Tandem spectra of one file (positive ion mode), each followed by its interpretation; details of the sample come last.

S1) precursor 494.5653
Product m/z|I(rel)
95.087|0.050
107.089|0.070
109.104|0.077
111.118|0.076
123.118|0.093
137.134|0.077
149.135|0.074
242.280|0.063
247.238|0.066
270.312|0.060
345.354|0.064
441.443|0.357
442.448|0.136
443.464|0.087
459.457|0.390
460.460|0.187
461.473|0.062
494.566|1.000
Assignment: Tentative composition C34H72N+. A better scan would help confirm this. Some main peaks are unassigned, so the spectrum may be mixed. RT 10.8 min.

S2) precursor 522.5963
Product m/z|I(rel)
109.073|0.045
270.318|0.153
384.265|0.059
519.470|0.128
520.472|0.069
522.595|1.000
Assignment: Tentative composition C36H76N+. RT 10.9 min.

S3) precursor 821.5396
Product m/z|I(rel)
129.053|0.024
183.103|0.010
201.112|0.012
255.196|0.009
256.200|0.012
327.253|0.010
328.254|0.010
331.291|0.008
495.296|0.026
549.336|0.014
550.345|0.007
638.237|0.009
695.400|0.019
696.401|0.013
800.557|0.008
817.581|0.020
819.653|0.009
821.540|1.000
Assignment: Tentative composition C46H77O12+. Another ion of the same compound would help confirm this. RT 10.9 min.

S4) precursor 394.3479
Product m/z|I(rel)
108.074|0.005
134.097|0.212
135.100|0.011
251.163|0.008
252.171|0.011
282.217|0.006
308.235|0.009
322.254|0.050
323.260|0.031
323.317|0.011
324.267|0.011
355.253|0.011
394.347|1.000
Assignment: [M+H]+ of C28H43N; best candidate, uncertain: DODPA, CC(C)(C)CC(C)(C)c1ccc(Nc2ccc(C(C)(C)CC(C)(C)C)cc2)cc1. RT 11.0 min.
Ranked candidates for C28H43N [M+H]+: DODPA, CC(C)(C)CC(C)(C)c1ccc(Nc2ccc(C(C)(C)CC(C)(C)C)cc2)cc1 70%; CCCCCC(C)(C)c1ccc(Nc2ccc(C(C)(C)CCCCC)cc2)cc1 12%; CCC(C)(C)C(C)(C)c1ccc(Nc2ccc(C(C)(C)C(C)(C)CC)cc2)cc1 4%; not listed 14%

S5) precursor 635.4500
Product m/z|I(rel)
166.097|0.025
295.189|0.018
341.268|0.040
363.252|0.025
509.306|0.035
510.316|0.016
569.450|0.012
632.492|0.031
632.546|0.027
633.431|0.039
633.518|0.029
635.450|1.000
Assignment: Tentative composition C35H64NaO8+. RT 11.0 min.

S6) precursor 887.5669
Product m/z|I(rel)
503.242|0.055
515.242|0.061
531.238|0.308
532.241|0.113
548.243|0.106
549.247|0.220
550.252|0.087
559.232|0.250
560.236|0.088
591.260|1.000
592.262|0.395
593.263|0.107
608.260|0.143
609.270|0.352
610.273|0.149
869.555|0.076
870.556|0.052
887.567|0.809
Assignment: Tentative composition C55H75N4O6+. A better scan would help confirm this. RT 11.1 min.
Ranked candidates for C55H74N4O6 [M+H]+: Bacteriochlorophyll B, CC=C1c2cc3[nH]c4c(c3C)C(=O)C(C(=O)OC)c4c3nc(cc4[nH]c(cc(n2)C1C)c(C(C)=O)c4C)C(C)C3CCC(=O)OCC=C(C)CCCC(C)CCCC(C)CCCC(C)C 15%; not listed 85%

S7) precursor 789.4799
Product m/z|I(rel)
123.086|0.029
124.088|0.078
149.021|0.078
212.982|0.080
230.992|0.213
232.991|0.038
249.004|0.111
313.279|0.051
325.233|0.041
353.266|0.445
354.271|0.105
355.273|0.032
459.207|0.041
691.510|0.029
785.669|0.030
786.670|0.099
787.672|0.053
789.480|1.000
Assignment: Tentatively the lipid SQDG 30:0 (C39H74O12S, [M+Na]+). RT 11.2 min.

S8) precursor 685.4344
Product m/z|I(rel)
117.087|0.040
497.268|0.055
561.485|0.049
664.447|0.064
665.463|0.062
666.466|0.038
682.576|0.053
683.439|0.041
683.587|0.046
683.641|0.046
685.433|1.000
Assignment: Tentative composition C42H63NaO4P+. Another ion of the same compound would help confirm this. RT 11.2 min.

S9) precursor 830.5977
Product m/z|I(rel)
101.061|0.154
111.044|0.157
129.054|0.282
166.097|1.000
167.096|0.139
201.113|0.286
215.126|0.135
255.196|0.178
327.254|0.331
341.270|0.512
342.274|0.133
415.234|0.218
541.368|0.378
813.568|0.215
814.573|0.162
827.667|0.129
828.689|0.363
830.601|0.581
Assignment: Mass differences fit NH3 to 813.568. Tentative composition C45H84NO12+. A better scan would help confirm this. RT 11.2 min.

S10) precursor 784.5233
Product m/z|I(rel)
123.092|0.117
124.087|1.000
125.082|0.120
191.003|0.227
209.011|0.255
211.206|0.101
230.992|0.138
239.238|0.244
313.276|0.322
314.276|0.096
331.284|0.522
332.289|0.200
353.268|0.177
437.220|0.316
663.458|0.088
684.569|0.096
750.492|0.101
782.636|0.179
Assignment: Fragments with one fitting formula: 123.092 C7H11N2+. No formula scored well. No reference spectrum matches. RT 11.2 min.

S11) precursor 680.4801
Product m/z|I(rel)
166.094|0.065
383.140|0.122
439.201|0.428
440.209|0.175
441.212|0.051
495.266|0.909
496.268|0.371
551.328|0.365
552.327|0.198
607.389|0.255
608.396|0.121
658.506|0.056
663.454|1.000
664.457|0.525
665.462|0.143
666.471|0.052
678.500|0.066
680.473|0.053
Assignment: Mass differences fit NH3 to 663.454. [M+NH4]+ of C42H63O4P, probably Tris(2,4-di-tert-butylphenyl)phosphate, CC(C)(C)c1ccc(OP(=O)(Oc2ccc(C(C)(C)C)cc2C(C)(C)C)Oc2ccc(C(C)(C)C)cc2C(C)(C)C)c(C(C)(C)C)c1. RT 11.2 min.
Ranked candidates for C42H63O4P [M+NH4]+: Tris(2,4-di-tert-butylphenyl)phosphate, CC(C)(C)c1ccc(OP(=O)(Oc2ccc(C(C)(C)C)cc2C(C)(C)C)Oc2ccc(C(C)(C)C)cc2C(C)(C)C)c(C(C)(C)C)c1 78%; not listed 22%

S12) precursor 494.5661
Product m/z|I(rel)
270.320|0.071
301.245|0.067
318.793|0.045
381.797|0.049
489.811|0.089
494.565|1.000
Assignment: Tentative composition C34H72N+. RT 11.3 min.

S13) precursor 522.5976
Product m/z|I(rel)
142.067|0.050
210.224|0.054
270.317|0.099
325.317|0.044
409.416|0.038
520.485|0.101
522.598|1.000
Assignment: Tentative composition C36H76N+. RT 11.4 min.

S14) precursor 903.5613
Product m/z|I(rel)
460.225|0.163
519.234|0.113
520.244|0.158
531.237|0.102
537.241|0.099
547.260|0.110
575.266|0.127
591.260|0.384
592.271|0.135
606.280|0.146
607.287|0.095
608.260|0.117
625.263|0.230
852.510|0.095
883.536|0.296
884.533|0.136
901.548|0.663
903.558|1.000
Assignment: Tentative composition C55H75N4O7+. A better scan would help confirm this. RT 11.9 min.

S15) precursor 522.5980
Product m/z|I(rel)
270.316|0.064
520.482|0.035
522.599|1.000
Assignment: The ion is C36H76N+. A better scan would help confirm this. RT 11.9 min.

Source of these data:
Species: Cyanobacteria
Instrument: maXis
Project: Cyanobacteria Plate 32 33 34
MassIVE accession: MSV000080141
